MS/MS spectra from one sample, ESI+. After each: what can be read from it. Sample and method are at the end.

add_spectrum(spectrum=1, precursor_mz=303.1691, data=[(95.0854,3),(109.0987,4),(120.0839,3),(121.0987,3),(124.0741,7,"C7H10NO+ (C10H13NO2 lost)"),(131.0850,5,"C10H11+ (C7H12N2O3 lost)"),(139.0732,3),(148.0756,6,"C9H10NO+ (C8H13NO2 lost)"),(150.0928,3),(159.0898,3),(159.1151,4,"C12H15+ (C5H8N2O3 lost)"),(162.0914,2),(166.0865,16,"C9H12NO2+ (C8H11NO lost)"),(180.1002,11,"C10H14NO2+ (C7H9NO lost)"),(198.1258,3),(199.0863,3),(200.1311,4),(202.1229,5,"C13H16NO+ (C4H7NO2 lost)"),(206.1136,5),(213.0997,5,"C13H13N2O+ (C4H10O2 lost)"),(214.1111,4),(215.1168,23,"C13H15N2O+ (C4H8O2 lost)"),(215.1524,8,"C14H19N2+ (C3H4O3 lost)"),(224.1247,8),(226.1243,6,"C15H16NO+ (C2H7NO2 lost)"),(227.1228,5),(228.1256,14),(229.1273,8),(230.1395,11),(231.1518,3),(233.1289,3),(243.1488,100,"C15H19N2O+ (C2H4O2 lost)"),(244.1514,13),(260.1198,3),(283.1315,5),(303.1679,18,"precursor")])
Annotation: [M+H]+ of C17H22N2O3; a weak lead is CCC1=C(C)C(=O)NC1=Cc1[nH]c(C)c(CCC(=O)O)c1C or something close to it. (p = 0.51). Retention 334 s.
Possible structures for C17H22N2O3 [M+H]+ (probability): CCC1=C(C)C(=O)NC1=Cc1[nH]c(C)c(CCC(=O)O)c1C (0.20); CCC1=C(CC)C(=Cc2[nH]cc(CCC(=O)O)c2C)NC1=O (0.04); CCC1=C(C)C(=O)NC1=Cc1cc(C)c(CCCC(=O)O)[nH]1 (0.03); other (0.73)

add_spectrum(spectrum=2, precursor_mz=541.2993, data=[(116.0706,19,"C5H10NO2+"),(120.0792,17,"C8H10N+"),(122.0584,7),(133.0979,4),(138.0904,63,"C8H12NO+"),(139.0929,8),(140.1055,11,"C8H14NO+"),(155.1074,6,"C9H15O2+"),(173.1323,4),(180.1029,5,"C10H14NO2+"),(207.1464,18),(229.1521,4),(233.1596,5,"C9H21N4O3+"),(235.1416,13),(251.1746,100,"C14H23N2O2+"),(252.1780,24),(261.1583,6,"C15H21N2O2+"),(263.1401,23),(264.1414,7),(279.1692,64,"C15H23N2O3+"),(280.1746,9),(285.1631,4,"C22H21+"),(321.1871,4),(351.2130,6),(355.2483,4),(382.2147,3),(398.2359,4),(426.2359,22,"C24H32N3O4+ (C5H9NO2 lost)"),(427.2393,10),(465.2528,4,"C26H33N4O4+ (C3H8O2 lost)"),(483.2634,4,"C26H35N4O5+ (C3H6O lost)"),(497.3258,5),(538.2503,4),(538.3147,6),(539.3116,20),(541.3057,34,"precursor")])
Annotation: Likely formula C29H40N4O6 ([M+H]+, ion C29H41N4O6+). (p = 0.71). Retention 343 s.

add_spectrum(spectrum=3, precursor_mz=480.3106, data=[(75.0252,22,"C3H7S+"),(92.0523,12,"C3H10NS+"),(157.0990,13,"C12H13+"),(159.1152,11,"C12H15+"),(174.0936,10,"C8H16NOS+ (piece *C(C)CCC(=O)NCCSC)"),(199.1469,16,"C15H19+"),(209.1303,32,"C16H17+"),(211.1481,23,"C16H19+"),(213.1628,15,"C16H21+"),(227.1430,27),(235.1476,18,"C18H19+"),(253.1555,12,"C18H21O+"),(270.1859,10),(293.1860,12),(293.2260,12,"C19H33S+ (C8H13NO4 lost)"),(307.2379,19),(317.1797,22),(317.2244,41,"C24H29+ (C3H17NO4S lost)"),(318.1844,10),(318.2298,22),(335.1895,66),(335.2361,100),(336.1896,14),(336.2380,26),(337.2475,18,"C24H33O+ (C3H13NO3S lost)"),(353.1985,35),(353.2477,35),(414.3009,14),(426.2788,34,"C27H40NOS+ (3 H2O lost)"),(427.2820,10),(428.2969,19),(444.2901,49,"C27H42NO2S+ (2 H2O lost)"),(445.2916,16),(462.3005,39,"C27H44NO3S+ (H2O lost)"),(463.3064,15),(480.3158,14,"precursor")])
Annotation: [M+H]+ of C27H45NO4S, probably CSCCNC(=O)CCC(C)C1CCC2C3C(=O)CC4CC(O)CCC4(C)C3CC(O)C12C. (p = 0.73). Retention 347 s.
Possible structures for C27H45NO4S [M+H]+ (probability): CSCCNC(=O)CCC(C)C1CCC2C3C(=O)CC4CC(O)CCC4(C)C3CC(O)C12C (0.73); other (0.27)

add_spectrum(spectrum=4, precursor_mz=389.2668, data=[(95.0848,22,"C7H11+"),(105.0681,25,"C8H9+"),(107.0844,29,"C8H11+"),(119.0850,26,"C9H11+"),(121.1006,23,"C9H13+"),(131.0842,20,"C10H11+"),(133.1003,45,"C10H13+"),(135.1152,31,"C10H15+"),(143.0856,20,"C11H11+"),(145.1007,45,"C11H13+"),(147.1152,59,"C11H15+"),(149.1310,30,"C11H17+"),(157.1006,41,"C12H13+"),(159.1147,62,"C12H15+"),(161.1326,36,"C12H17+"),(171.1151,18,"C13H15+"),(173.1306,25,"C13H17+"),(175.1099,39,"C12H15O+"),(177.1269,34,"C12H17O+"),(187.1464,28,"C14H19+"),(189.1262,28,"C13H17O+"),(193.1227,26,"C12H17O2+ (C12H20O2 lost)"),(195.1389,18,"C12H19O2+ (C12H18O2 lost)"),(199.1436,18),(207.1357,17,"C13H19O2+ (C11H18O2 lost)"),(211.1468,21,"C16H19+ (C8H18O4 lost)"),(213.1625,28,"C16H21+ (C8H16O4 lost)"),(231.1744,18,"C16H23O+ (C8H14O3 lost)"),(337.2509,22),(353.2464,46,"C24H33O2+ (2 H2O lost)"),(355.2606,100),(356.2632,20),(371.2555,73,"C24H35O3+ (H2O lost)"),(372.2624,20),(373.2713,17),(389.2681,90,"precursor")])
Annotation: Ion formula C24H37O4+; adduct and structure open. Likely class: Steroids and steroid derivatives. (p = 1.00). Retention 352 s.

add_spectrum(spectrum=5, precursor_mz=431.2731, data=[(69.0699,5,"C5H9+"),(93.0649,7),(105.0698,6,"C8H9+"),(107.0847,9),(109.0999,10),(119.0861,7,"C9H11+"),(125.0931,6,"C6H14NaO+"),(133.1005,6,"C10H13+"),(135.1165,8,"C10H15+"),(145.0989,8),(147.1172,5,"C11H15+"),(159.1182,14,"C12H15+"),(173.1327,7,"C13H17+"),(189.1259,4),(209.1380,4,"C9H21O5+"),(213.1687,4),(231.1742,5,"C16H23O+"),(255.2091,7),(353.2434,4),(355.2601,7),(357.2699,5),(379.3014,7),(395.2554,5),(397.3138,6),(413.3055,7),(415.3201,10),(429.2289,6),(429.2611,20),(431.2747,100,"precursor")])
Annotation: Ion formula C24H40NaO5+; adduct and structure open. A better scan would help confirm this. (p = 0.95). Retention 355 s.

add_spectrum(spectrum=6, precursor_mz=593.3308, data=[(124.0745,5,"C7H10NO+"),(180.1008,100,"C10H14NO2+"),(181.1041,13),(303.1692,65,"C17H23N2O3+"),(304.1726,13),(343.1628,14),(344.1699,8),(345.1724,2),(468.2468,13),(469.2526,4),(470.2568,2),(593.3268,3,"precursor")])
Annotation: Tentatively Urobilinogen, CCC1=C(C)C(Cc2[nH]c(Cc3[nH]c(CC4NC(=O)C(C)=C4CC)c(C)c3CCC(=O)O)c(CCC(=O)O)c2C)NC1=O (C33H44N4O6, [M+H]+). (p = 0.65). Retention 358 s.
Possible structures for C33H44N4O6 [M+H]+ (probability): Urobilinogen, CCC1=C(C)C(Cc2[nH]c(Cc3[nH]c(CC4NC(=O)C(C)=C4CC)c(C)c3CCC(=O)O)c(CCC(=O)O)c2C)NC1=O (0.65); CCC1=C(C)C(Cc2[nH]c(Cc3[nH]c(CC4NC(=O)C(CC)=C4C)c(C)c3CCC(=O)O)c(CCC(=O)O)c2C)NC1=O (0.06); other (0.29)

add_spectrum(spectrum=7, precursor_mz=482.3273, data=[(75.0259,16,"C3H7S+"),(92.0521,7,"C3H10NS+"),(107.0835,5,"C8H11+"),(147.1156,8,"C11H15+"),(159.1156,10,"C12H15+"),(161.1322,5,"C12H17+"),(171.1169,7,"C13H15+"),(174.0938,16,"C8H16NOS+"),(185.1318,9,"C14H17+"),(199.1470,12,"C15H19+"),(209.1310,17,"C16H17+"),(211.1453,7,"C16H19+"),(213.1609,22,"C16H21+"),(214.1263,6,"C11H20NOS+"),(214.1657,6),(225.1624,7,"C17H21+"),(227.1425,20,"C16H19O+"),(227.1769,12,"C17H23+"),(228.1422,8,"C12H22NOS+"),(229.1559,5,"C16H21O+"),(241.1584,6),(241.1945,9,"C18H25+"),(243.1705,5),(281.1880,5),(293.2242,7),(295.2396,7),(319.2402,33,"C24H31+ (C3H17NO4S lost)"),(320.2455,8),(337.2505,64,"C24H33O+ (C3H15NO3S lost)"),(338.2544,21),(380.2940,7),(428.2960,100,"C27H42NOS+ (3 H2O lost)"),(429.2990,32),(430.2993,7),(446.3056,11,"C27H44NO2S+ (2 H2O lost)"),(451.2613,5)])
Annotation: Tentatively CSCCNC(=O)CCC(C)C1CCC2C3C(O)CC4CC(O)CCC4(C)C3CC(O)C12C (C27H47NO4S, [M+H]+). Likely class: Steroids and steroid derivatives. (p = 0.52). Retention 365 s.
Possible structures for C27H47NO4S [M+H]+ (probability): CSCCNC(=O)CCC(C)C1CCC2C3C(O)CC4CC(O)CCC4(C)C3CC(O)C12C (0.52); CSCCNC(=O)CCC(C)C1CCC2C3C(O)C(O)C4CC(O)CCC4(C)C3CCC12C (0.09); other (0.39)

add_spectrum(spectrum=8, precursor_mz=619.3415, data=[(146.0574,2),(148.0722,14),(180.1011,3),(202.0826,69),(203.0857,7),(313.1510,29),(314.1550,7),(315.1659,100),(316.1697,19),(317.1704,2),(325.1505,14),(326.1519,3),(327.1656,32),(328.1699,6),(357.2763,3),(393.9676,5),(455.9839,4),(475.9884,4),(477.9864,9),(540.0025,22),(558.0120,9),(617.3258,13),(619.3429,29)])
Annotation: Tentatively Stercobilinogen, CCC1C(=O)NC(Cc2[nH]c(Cc3[nH]c(CC4NC(=O)C(C)C4CC)c(C)c3CCC(=O)O)c(CCC(=O)O)c2C)C1C (C33H48N4O6, [M+Na]+). A better scan would help confirm this. (p = 0.65). Retention 365 s.
Possible structures for C33H48N4O6 [M+Na]+ (probability): Stercobilinogen, CCC1C(=O)NC(Cc2[nH]c(Cc3[nH]c(CC4NC(=O)C(C)C4CC)c(C)c3CCC(=O)O)c(CCC(=O)O)c2C)C1C (0.65); other (0.35)

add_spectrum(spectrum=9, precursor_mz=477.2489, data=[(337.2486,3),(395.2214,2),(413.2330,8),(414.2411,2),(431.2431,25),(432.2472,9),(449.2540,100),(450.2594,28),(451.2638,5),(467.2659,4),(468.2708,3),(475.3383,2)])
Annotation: Tentative formulas, best first: C26H37O8+ (score 0.26, explains 70%). Neutral losses: CO to 449.2540, CH2O2 to 431.2431. Retention 365 s.

add_spectrum(spectrum=10, precursor_mz=466.3314, data=[(75.0246,53,"C3H7S+"),(92.0517,19,"C3H10NS+"),(105.0685,15,"C8H9+"),(107.0835,13,"C8H11+"),(109.0998,15,"C8H13+"),(119.0840,15,"C9H11+"),(133.0994,19,"C10H13+"),(135.1170,26,"C10H15+"),(147.1162,23,"C11H15+"),(149.1319,20,"C11H17+"),(159.1168,45,"C12H15+"),(161.1325,55,"C12H17+"),(173.1317,21,"C13H17+"),(174.0948,18,"C8H16NOS+"),(175.1471,23,"C13H19+"),(177.1262,28,"C12H17O+"),(185.1299,15,"C14H17+"),(189.1626,15,"C14H21+"),(199.1457,24,"C15H19+"),(201.1611,24,"C15H21+"),(211.1469,20,"C16H19+"),(213.1625,22,"C16H21+"),(215.1773,34,"C16H23+"),(227.1774,13,"C17H23+"),(239.1773,19,"C18H23+"),(253.1935,13,"C19H25+"),(268.1726,20,"C15H26NOS+ (C12H22O2 lost)"),(309.2570,19,"C20H37S+ (C7H11NO3 lost)"),(321.2551,40,"C24H33+ (C3H15NO3S lost)"),(339.2668,100),(340.2679,20),(418.3302,56,"C26H44NO3+ (CH4S lost)"),(419.3317,19),(430.3108,77,"C27H44NOS+ (2 H2O lost)"),(431.3165,25),(448.3226,20,"C27H46NO2S+ (H2O lost)")])
Annotation: [M+H]+ of C27H47NO3S; a weak lead is CSCCNC(=O)CCC(C)C1CCC2C3C(O)CC4CC(O)CCC4(C)C3CCC12C or something close to it. Likely class: Steroids and steroid derivatives. (p = 0.51). Retention 372 s.
Possible structures for C27H47NO3S [M+H]+ (probability): CSCCNC(=O)CCC(C)C1CCC2C3C(O)CC4CC(O)CCC4(C)C3CCC12C (0.22); CSCCNC(=O)CCC(C)C1CCC2C3CC(O)C4CC(O)CCC4(C)C3CCC12C (in silico) (0.08); CSCCNC(=O)CCC(C)C1CCC2C3CCC4CC(O)CCC4(C)C3CC(O)C12C (0.04); other (0.66)

add_spectrum(spectrum=11, precursor_mz=443.2845, data=[(109.1006,3,"C8H13+"),(119.0828,3),(133.0987,5),(135.1167,3,"C10H15+"),(145.1012,5,"C11H13+"),(147.1174,3,"C11H15+"),(149.0916,3),(149.1298,6),(153.0989,3),(159.1173,3,"C12H15+"),(161.1321,7,"C12H17+"),(175.1094,2,"C12H15O+"),(175.1431,3),(189.1286,4),(189.1596,2),(215.1777,4,"C16H23+"),(221.1398,3),(357.2824,4,"C21H41O2S+ (C3H2O3 lost)"),(358.2846,3),(427.3213,2),(431.2426,3),(433.2731,3),(441.2694,4),(443.2852,100,"precursor")])
Annotation: Tentatively 3alpha,7alpha-dihydroxy-5beta-cholane-24-sulfonic acid, CC(CCCS(=O)(=O)O)C1CCC2C3C(O)CC4CC(O)CCC4(C)C3CCC12C (C24H42O5S, [M+H]+). (p = 0.57). Retention 373 s.

add_spectrum(spectrum=12, precursor_mz=415.3178, data=[(95.0836,10,"C7H11+"),(105.0704,11,"C8H9+"),(107.0852,20,"C8H11+"),(109.0985,14),(119.0838,21,"C9H11+"),(121.0998,13,"C9H13+"),(131.0837,9,"C10H11+"),(133.1005,34,"C10H13+"),(135.1152,33,"C10H15+"),(145.1008,19,"C11H13+"),(147.1159,54,"C11H15+"),(149.1322,24,"C11H17+"),(159.1166,25,"C12H15+"),(161.1311,65,"C12H17+"),(163.1465,15,"C12H19+"),(173.1346,11),(175.1469,23,"C13H19+"),(181.1209,18,"C11H17O2+"),(187.1457,16,"C14H19+"),(189.1628,14,"C14H21+"),(195.1368,12,"C12H19O2+"),(199.1466,10,"C15H19+"),(201.1632,23,"C15H21+"),(203.1771,10,"C15H23+"),(209.1517,13,"C13H21O2+"),(215.1806,17,"C16H23+"),(233.1538,10,"C15H21O2+ (C12H22O lost)"),(249.1828,10,"C16H25O2+ (C11H18O lost)"),(261.1862,16,"C17H25O2+ (C10H18O lost)"),(275.2010,9,"C18H27O2+ (C9H16O lost)"),(289.2175,18,"C19H29O2+ (C8H14O lost)"),(303.2289,11,"C20H31O2+ (C7H12O lost)"),(357.2766,100,"C24H37O2+ (C3H6O lost)"),(358.2801,32),(397.3055,13,"C27H41O2+ (H2O lost)"),(413.2337,10)])
Annotation: [M+H-2H2O]+ of C27H46O5; a weak lead is CC(CCC(=O)OCCCO)C1CCC2C3CCC4CC(O)CCC4(C)C3CC(O)C12C or something close to it. (p = 0.61). Retention 373 s.
Possible structures (probability): CC(CCC(=O)OCCCO)C1CCC2C3CCC4CC(O)CCC4(C)C3CC(O)C12C as [M+H-2H2O]+ (0.26); CC(CCC(=O)OCCCO)C1CCC2C3C(O)CC4CC(O)CCC4(C)C3CCC12C as [M+H-2H2O]+ (0.14); C=CCOC(=O)CCC(C)C1CCC2C3CCC4CC(O)CCC4(C)C3CC(O)C12C as [M+H-H2O]+ (0.07); COCCOC(=O)CCC(C)C1CCC2C3CCC4CC(O)CCC4(C)C3CC(O)C12C as [M+H-2H2O]+ (0.03); other (0.50)

add_spectrum(spectrum=13, precursor_mz=785.5856, data=[(135.1162,3),(149.1316,3),(161.1304,3),(175.1470,3),(215.1770,2),(221.1522,3),(243.2116,2),(247.1688,2),(275.2017,2),(309.2555,23,"C23H33+"),(310.2596,5),(321.2575,3),(337.2490,11,"C24H33O+"),(338.2494,2),(339.2659,7,"C24H35O+"),(355.2609,50,"C24H35O2+"),(356.2646,16),(357.2758,100,"C24H37O2+"),(358.2797,25),(359.2821,4),(373.2149,2),(373.2717,64,"C24H37O3+"),(374.2748,21),(375.2831,7),(376.2899,3),(391.2823,33,"C24H39O4+"),(392.2852,9)])
Annotation: Best ion formula, uncertain: C48H81O8+. (p = 0.58). Retention 380 s.

add_spectrum(spectrum=14, precursor_mz=260.0721, data=[(130.0653,4),(158.0578,3),(159.0261,2),(159.0674,5),(170.0590,2),(174.0360,3),(175.0428,8),(184.0756,3),(200.0699,6,"C12H10NO2+ (C2H4S lost)"),(202.0296,3),(203.0382,28),(204.0418,3),(212.0693,5,"C13H10NO2+ (CH4S lost)"),(216.0460,18,"C12H10NOS+ (C2H4O lost)"),(217.0517,5),(228.0464,8,"C13H10NOS+ (CH4O lost)"),(229.0520,2),(230.0241,11,"C12H8NO2S+ (C2H6 lost)"),(245.0488,100),(246.0524,12),(247.0438,5),(260.0715,8,"precursor")])
Annotation: Likely formula C14H13NO2S ([M+H]+, ion C14H14NO2S+). (p = 0.88). Retention 395 s.

add_spectrum(spectrum=15, precursor_mz=415.2783, data=[(95.0847,9),(105.0677,8),(107.0838,25),(109.0993,10),(119.0838,23),(121.1003,15,"C9H13+"),(133.0987,19),(135.1150,21),(137.0936,7,"C7H14NaO+"),(145.1000,24),(147.1142,22),(149.1320,17,"C11H17+"),(157.1044,9),(159.1155,17),(160.1212,9),(161.1324,31,"C12H17+"),(163.1459,10),(175.1470,19),(199.1466,10),(201.1645,9,"C15H21+"),(213.1630,16),(215.1784,8),(221.1537,7,"C14H21O2+ (C10H19NaO2 lost)"),(229.1928,8),(235.1680,8),(247.1685,13),(249.1822,9),(255.2089,13),(275.1965,10),(289.2153,15),(357.2758,50),(358.2787,21),(397.3067,51),(398.3097,20),(413.2349,25),(415.2783,100,"precursor")])
Annotation: Ion formula C24H40NaO4+; adduct and structure open. (p = 1.00). Retention 404 s.

add_spectrum(spectrum=16, precursor_mz=410.3247, data=[(84.0797,6),(95.0853,6,"C7H11+"),(101.0601,6,"C5H9O2+"),(119.0819,10),(130.0847,6),(133.1003,9,"C10H13+"),(135.1160,12,"C10H15+"),(147.1161,10,"C11H15+"),(149.0914,6),(149.1305,18,"C11H17+"),(159.1143,7),(161.1348,12),(167.1008,7),(175.1477,7,"C13H19+"),(189.1670,9),(193.1218,6,"C12H17O2+"),(195.1364,8,"C12H19O2+"),(197.1306,6,"C15H17+"),(201.1618,6,"C15H21+"),(215.1803,17,"C16H23+ (C8H21NO4 lost)"),(221.1524,6,"C14H21O2+ (C10H23NO2 lost)"),(229.1912,9),(247.1659,9),(249.1855,9,"C16H25O2+ (C8H19NO2 lost)"),(261.1828,12),(275.1986,12),(339.2673,13,"C24H35O+ (H9NO3 lost)"),(357.2754,100,"C24H37O2+ (2 H2O + NH3 lost)"),(358.2800,24),(395.2236,8)])
Annotation: [M+NH4]+ of C24H40O4; probably ChenoDeoxyCholic acid, CC(CCC(=O)O)C1CCC2C3C(O)CC4CC(O)CCC4(C)C3CCC12C or a near isomer. (p = 0.81). Retention 405 s.
Possible structures for C24H40O4 [M+NH4]+ (probability): Deoxycholic acid, CC(CCC(=O)O)C1CCC2C3CCC4CC(O)CCC4(C)C3CC(O)C12C (0.20); Hyodeoxycholic acid, CC(CCC(=O)O)C1CCC2C3CC(O)C4CC(O)CCC4(C)C3CCC12C (0.15); ChenoDeoxyCholic acid, CC(CCC(=O)O)C1CCC2C3C(O)CC4CC(O)CCC4(C)C3CCC12C (0.11); CC(CCC(=O)O)C1CCC2C3CCC4CC(O)CCC4(C)C3C(O)CC12C (0.07); 1beta,3alpha-Dihydroxy-5beta-cholan-24-oic Acid, CC(CCC(=O)O)C1CCC2C3CCC4CC(O)CC(O)C4(C)C3CCC12C (0.04); other (0.43)

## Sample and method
Source: Rattus norvegicus
Acquired on: impact
Material: cecal content
Method: C18 reversed-phase UHPLC, positive mode, Bruker maXis Impact
